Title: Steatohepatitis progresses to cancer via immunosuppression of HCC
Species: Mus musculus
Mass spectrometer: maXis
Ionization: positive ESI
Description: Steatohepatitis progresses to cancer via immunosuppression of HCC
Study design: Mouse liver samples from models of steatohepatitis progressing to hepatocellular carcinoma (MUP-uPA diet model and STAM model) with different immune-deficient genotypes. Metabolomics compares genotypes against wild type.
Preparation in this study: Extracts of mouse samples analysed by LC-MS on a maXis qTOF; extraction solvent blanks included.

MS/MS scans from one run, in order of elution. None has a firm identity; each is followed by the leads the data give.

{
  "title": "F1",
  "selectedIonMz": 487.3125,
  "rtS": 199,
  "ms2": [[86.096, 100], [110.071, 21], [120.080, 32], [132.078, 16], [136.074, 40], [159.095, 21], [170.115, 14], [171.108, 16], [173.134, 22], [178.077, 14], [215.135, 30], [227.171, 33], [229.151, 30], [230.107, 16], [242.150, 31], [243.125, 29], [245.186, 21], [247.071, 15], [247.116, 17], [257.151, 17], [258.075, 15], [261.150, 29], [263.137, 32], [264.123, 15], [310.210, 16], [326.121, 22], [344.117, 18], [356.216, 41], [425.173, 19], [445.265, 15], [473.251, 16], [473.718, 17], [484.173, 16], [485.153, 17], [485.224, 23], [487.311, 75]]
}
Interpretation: C23H43N4O7+; most likely C23H42N4O7 as [M+H]+. No structure assigned. This scan alone may not settle the call. Confidence 0.83.
Peaks:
487.311 precursor
445.265 C20H37N4O7+ (loss of C3H6)
310.210 C16H28N3O3+
264.123 C14H18NO4+
263.137 C14H19N2O3+
258.075 C14H12NO4+
257.151 C17H21O2+
229.151 C11H21N2O3+
215.135 C10H19N2O3+
170.115 C9H16NO2+
136.074 C8H10NO+
120.080 C8H10N+
110.071 C5H8N3+
86.096 C5H12N+

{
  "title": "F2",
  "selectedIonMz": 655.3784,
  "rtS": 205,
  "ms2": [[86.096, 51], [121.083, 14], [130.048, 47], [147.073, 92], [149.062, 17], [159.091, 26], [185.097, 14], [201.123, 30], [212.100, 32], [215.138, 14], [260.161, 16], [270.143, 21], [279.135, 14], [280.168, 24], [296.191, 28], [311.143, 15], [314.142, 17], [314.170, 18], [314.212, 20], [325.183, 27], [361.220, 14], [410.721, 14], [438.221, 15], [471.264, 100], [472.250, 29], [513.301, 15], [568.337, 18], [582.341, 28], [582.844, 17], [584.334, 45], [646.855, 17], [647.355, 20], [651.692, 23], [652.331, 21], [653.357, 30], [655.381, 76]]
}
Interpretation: By mass alone: 86.096 C5H12N+. Often a marker: 86.096 (leucine or isoleucine immonium); isomers are possible.

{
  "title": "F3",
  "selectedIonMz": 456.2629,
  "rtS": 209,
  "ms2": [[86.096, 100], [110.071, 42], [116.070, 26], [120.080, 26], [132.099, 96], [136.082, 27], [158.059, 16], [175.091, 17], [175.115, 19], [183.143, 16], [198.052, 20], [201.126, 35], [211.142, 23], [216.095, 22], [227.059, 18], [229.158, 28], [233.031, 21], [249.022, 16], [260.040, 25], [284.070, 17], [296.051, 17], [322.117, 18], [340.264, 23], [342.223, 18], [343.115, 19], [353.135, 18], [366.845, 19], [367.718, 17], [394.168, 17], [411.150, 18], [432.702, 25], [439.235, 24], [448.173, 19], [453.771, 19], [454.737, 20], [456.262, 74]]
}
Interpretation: Precursor loses NH3 to 439.235. By mass alone: 116.070 C5H10NO2+, 86.096 C5H12N+. Often a marker: 86.096 (leucine or isoleucine immonium); isomers are possible.

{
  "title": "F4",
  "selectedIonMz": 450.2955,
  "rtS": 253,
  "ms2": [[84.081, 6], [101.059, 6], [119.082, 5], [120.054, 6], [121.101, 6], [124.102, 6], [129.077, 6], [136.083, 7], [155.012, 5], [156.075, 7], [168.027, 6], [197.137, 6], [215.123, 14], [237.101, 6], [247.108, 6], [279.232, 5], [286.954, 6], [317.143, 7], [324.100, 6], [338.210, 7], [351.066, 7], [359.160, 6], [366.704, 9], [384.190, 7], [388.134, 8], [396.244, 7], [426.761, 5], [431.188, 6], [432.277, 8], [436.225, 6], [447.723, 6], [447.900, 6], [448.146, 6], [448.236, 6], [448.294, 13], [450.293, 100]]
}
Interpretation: Ion formula probably C24H40N3O5+. This scan alone may not settle the call.

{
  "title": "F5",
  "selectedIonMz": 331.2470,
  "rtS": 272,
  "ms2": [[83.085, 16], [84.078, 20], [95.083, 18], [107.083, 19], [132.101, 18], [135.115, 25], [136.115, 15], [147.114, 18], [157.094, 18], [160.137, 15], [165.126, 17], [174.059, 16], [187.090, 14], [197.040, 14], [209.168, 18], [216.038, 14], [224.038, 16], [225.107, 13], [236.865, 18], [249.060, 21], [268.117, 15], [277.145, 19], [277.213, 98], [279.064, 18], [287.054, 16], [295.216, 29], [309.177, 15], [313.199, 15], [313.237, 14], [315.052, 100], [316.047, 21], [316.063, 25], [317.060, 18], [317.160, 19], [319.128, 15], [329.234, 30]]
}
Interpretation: Precursor loses H2O to 313.237. By mass alone: 83.085 C6H11+.

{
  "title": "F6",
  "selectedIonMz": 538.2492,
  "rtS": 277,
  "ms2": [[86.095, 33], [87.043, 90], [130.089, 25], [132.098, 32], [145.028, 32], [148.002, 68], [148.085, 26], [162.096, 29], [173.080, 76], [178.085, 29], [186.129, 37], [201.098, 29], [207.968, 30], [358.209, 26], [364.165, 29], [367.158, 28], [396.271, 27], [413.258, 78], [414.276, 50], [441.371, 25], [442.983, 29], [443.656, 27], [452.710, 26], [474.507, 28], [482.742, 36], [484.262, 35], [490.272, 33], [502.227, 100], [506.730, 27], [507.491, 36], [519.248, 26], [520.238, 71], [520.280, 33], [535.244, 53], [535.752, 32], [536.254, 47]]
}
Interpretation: Precursor loses H2O to 520.238, 2 H2O to 502.227. By mass alone: 87.043 C4H7O2+, 86.095 C5H12N+. Often a marker: 86.095 (leucine or isoleucine immonium); isomers are possible.

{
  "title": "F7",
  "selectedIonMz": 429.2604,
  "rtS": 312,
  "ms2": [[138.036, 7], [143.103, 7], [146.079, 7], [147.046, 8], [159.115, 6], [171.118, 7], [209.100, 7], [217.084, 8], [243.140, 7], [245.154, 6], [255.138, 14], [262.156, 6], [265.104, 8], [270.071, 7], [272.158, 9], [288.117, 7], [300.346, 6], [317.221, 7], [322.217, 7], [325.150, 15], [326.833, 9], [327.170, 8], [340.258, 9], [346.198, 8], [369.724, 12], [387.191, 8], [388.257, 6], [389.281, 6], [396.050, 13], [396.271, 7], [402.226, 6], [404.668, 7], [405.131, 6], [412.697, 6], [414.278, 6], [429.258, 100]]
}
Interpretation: Ion formula probably C24H38NaO5+. This scan alone may not settle the call.

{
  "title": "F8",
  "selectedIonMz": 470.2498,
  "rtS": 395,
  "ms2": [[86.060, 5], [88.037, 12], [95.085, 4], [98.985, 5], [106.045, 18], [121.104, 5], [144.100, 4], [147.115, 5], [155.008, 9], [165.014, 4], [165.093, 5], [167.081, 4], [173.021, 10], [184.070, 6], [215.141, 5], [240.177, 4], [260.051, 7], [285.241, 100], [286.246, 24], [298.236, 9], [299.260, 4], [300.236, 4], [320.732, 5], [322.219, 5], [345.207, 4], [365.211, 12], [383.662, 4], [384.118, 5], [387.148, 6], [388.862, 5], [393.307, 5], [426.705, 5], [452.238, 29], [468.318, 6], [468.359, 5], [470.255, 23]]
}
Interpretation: Tentatively the lipid LPS 14:0 (C20H40NO9P, [M+H]+). Confidence 0.62.
Peaks:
452.238 C20H39NO8P+ (loss of H2O)
322.219 C15H32NO6+
298.236 C17H32NO3+
285.241 C17H33O3+
260.051 C6H15NO8P+
215.141 C15H19O+
184.070 C5H15NO4P+
167.081 C6H16O3P+
155.008 C3H8O5P+
147.115 C11H15+
144.100 C7H14NO2+
98.985 H4O4P+
95.085 C7H11+
88.037 C3H6NO2+
86.060 C4H8NO+
